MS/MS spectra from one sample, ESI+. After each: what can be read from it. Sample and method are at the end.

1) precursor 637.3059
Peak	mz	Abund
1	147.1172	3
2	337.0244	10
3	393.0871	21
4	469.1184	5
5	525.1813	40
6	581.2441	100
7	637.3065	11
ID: Ranked ion formulas (unconfirmed): C27H50NaO15+, score 0.34. Neutral losses: C4H8 to 581.2441. Eluted at 8.1 min.

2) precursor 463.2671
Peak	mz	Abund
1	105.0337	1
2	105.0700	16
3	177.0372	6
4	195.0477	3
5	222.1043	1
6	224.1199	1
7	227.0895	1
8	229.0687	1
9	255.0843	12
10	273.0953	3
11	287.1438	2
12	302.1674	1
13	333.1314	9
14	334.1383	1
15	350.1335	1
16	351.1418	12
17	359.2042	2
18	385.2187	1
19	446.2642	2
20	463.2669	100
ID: Best ion formula, uncertain: C24H40NaO7+. (p = 0.51). Eluted at 8.1 min.
Fragment ions: 463.2669 = C24H40NaO7+ (precursor); 359.2042 = C16H32NaO7+ loss of C8H8; 351.1418 = C16H24NaO7+ loss of C8H16; 333.1314 = C16H22NaO6+ loss of C8H18O; 273.0953 = C10H18NaO7+ loss of C14H22; 255.0843 = C10H16NaO6+; 229.0687 = C8H14NaO6+; 177.0372 = C4H10NaO6+; 105.0700 = C8H9+; 105.0337 = C7H5O+

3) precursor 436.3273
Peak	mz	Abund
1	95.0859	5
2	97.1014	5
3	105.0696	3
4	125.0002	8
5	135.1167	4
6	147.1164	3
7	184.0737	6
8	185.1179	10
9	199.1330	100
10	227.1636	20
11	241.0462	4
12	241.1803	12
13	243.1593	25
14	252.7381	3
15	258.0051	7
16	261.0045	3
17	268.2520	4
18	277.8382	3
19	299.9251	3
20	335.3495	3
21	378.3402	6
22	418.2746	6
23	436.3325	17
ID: Ranked ion formulas (unconfirmed): C22H46NO7+, score 0.51. The first would be C22H42O7 as [M+NH4]+. Under C22H46NO7+: assigned ions: 227.1636 C13H23O3+, 199.1330 C11H19O3+, 185.1179 C10H17O3+, 97.1014 C7H13+, 95.0859 C7H11+. Eluted at 8.1 min.

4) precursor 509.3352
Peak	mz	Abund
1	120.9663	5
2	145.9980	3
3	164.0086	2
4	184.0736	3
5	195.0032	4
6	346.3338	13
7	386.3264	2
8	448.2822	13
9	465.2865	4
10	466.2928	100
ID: Ranked ion formulas (unconfirmed): C24H50N2O7P+, score 0.26. Eluted at 8.2 min.

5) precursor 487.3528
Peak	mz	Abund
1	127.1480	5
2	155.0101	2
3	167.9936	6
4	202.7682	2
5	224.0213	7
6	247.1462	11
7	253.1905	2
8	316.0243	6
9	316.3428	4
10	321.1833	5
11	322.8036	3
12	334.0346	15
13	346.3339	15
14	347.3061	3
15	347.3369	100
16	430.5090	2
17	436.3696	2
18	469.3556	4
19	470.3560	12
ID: Neutral losses: C2H8NO4P to 346.3339. By mass alone: 127.1480 C9H19+. Eluted at 8.2 min.

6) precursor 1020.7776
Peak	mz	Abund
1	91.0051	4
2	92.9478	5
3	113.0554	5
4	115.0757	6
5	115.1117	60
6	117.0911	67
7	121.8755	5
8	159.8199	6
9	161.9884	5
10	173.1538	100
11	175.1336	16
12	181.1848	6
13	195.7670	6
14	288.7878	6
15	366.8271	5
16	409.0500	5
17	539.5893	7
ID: Best ion formula, uncertain: C52H110NO17+. (p = 0.64). Eluted at 8.2 min.
Fragment ions: 175.1336 = C9H19O3+; 173.1538 = C10H21O2+; 117.0911 = C6H13O2+; 115.1117 = C7H15O+; 115.0757 = C6H11O2+
Ranked candidates for C52H106O17 [M+NH4]+: 48% CCCCOCC(C)OCC(C)OCC(C)OCC(C)OCC(C)OCC(C)OCC(C)OCC(C)OCC(C)OCC(C)OCC(C)OCC(C)OCC(C)OCC(C)OCC(C)OCC(C)O; 52% something else

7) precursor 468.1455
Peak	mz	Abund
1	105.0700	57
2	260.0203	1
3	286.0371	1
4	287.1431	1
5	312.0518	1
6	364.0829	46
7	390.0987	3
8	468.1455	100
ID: Best ion formula, uncertain: C29H26NOS2+. (p = 0.60). Eluted at 8.2 min.
Fragment ions: 468.1455 = C29H26NOS2+ (precursor); 390.0987 = C23H20NOS2+ loss of C6H6; 364.0829 = C21H18NOS2+ loss of C8H8; 105.0700 = C8H9+

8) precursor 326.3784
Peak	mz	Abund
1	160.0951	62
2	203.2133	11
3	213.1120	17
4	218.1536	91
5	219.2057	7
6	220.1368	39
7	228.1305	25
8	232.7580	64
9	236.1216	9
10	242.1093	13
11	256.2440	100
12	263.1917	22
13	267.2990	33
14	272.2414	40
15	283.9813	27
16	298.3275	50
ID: Best ion formula, uncertain: C22H48N+. Some main peaks are unassigned, so the spectrum may be mixed. Eluted at 8.2 min.

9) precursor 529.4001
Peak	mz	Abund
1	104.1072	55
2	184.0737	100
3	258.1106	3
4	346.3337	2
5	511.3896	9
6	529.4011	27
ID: Ranked ion formulas (unconfirmed): C25H58N2O7P+, score 0.16. By mass alone: 104.1072 C5H14NO+. Possible markers: 104.1072 (choline). Eluted at 8.2 min.

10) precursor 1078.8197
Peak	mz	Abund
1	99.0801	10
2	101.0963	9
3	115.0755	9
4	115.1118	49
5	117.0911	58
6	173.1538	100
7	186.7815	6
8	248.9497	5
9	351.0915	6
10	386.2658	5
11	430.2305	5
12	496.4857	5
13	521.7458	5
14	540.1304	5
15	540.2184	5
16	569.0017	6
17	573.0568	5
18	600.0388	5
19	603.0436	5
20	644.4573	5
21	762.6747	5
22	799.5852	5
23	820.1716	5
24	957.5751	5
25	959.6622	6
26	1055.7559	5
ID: By mass alone: 173.1538 C10H21O2+, 117.0911 C6H13O2+, 115.1118 C7H15O+, 115.0755 C6H11O2+, 101.0963 C6H13O+. Eluted at 8.2 min.

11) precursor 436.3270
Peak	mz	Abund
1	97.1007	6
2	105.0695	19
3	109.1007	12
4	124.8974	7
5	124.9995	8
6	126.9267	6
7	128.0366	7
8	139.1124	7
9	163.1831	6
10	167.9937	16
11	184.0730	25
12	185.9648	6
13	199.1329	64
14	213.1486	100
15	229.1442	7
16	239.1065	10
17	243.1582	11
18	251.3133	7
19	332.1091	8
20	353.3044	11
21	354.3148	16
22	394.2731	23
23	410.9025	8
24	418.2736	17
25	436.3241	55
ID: Ranked ion formulas (unconfirmed): C22H46NO7+, score 0.54. Under C22H46NO7+: fragments: 229.1442 C12H21O4+, 213.1486 C12H21O3+, 199.1329 C11H19O3+, 139.1124 C9H15O+, 109.1007 C8H13+, 105.0695 C8H9+, 97.1007 C7H13+. Eluted at 8.2 min.

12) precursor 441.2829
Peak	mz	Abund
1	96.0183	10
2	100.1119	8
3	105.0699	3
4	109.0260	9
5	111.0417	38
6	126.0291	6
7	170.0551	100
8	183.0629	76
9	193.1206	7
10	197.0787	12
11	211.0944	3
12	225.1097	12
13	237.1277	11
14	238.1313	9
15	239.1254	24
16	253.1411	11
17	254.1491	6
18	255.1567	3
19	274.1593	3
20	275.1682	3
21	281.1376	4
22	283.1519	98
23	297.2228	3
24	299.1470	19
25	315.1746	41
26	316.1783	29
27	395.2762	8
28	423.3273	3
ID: Ranked ion formulas (unconfirmed): C22H42NaO7+, score 0.17. By mass alone: 100.1119 C6H14N+. Eluted at 8.3 min.

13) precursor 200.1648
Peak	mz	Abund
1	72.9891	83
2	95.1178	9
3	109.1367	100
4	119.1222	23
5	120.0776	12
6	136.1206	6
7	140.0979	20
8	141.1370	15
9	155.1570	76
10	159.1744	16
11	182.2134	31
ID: Best ion formula, uncertain: C11H22NO2+. Some main peaks are unassigned, so the spectrum may be mixed. Eluted at 8.3 min.

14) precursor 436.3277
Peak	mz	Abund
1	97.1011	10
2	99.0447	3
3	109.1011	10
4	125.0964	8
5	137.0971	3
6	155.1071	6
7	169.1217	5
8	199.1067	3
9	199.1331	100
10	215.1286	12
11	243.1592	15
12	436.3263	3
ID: Ranked ion formulas (unconfirmed): C22H46NO7+, score 0.56. The first would be C22H42O7 as [M+NH4]+. Under C22H46NO7+: assigned ions: 215.1286 C11H19O4+, 199.1331 C11H19O3+, 169.1217 C10H17O2+, 155.1071 C9H15O2+, 125.0964 C8H13O+, 109.1011 C8H13+, 97.1011 C7H13+. Eluted at 8.4 min.

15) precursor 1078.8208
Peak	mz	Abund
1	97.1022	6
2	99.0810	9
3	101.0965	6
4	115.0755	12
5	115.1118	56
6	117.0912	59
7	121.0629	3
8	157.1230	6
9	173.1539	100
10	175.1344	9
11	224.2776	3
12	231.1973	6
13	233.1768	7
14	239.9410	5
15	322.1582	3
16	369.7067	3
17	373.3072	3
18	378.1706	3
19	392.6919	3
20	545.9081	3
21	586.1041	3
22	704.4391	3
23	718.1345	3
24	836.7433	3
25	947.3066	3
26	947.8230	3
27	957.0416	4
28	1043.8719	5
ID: By mass alone: 173.1539 C10H21O2+, 157.1230 C9H17O2+, 117.0912 C6H13O2+, 115.1118 C7H15O+, 115.0755 C6H11O2+, 101.0965 C6H13O+, 99.0810 C6H11O+. Eluted at 8.4 min.

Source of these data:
Organism or sample type: Homo sapiens
Mass spectrometer: LTQ Orbitrap Velos
Preparation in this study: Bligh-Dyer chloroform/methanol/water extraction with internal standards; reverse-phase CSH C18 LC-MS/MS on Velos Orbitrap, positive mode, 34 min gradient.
Strain: HEK293T
Treatment: viral protein NSP5 C145A mutant plasmid
Time: 48 h
Material: cells
Data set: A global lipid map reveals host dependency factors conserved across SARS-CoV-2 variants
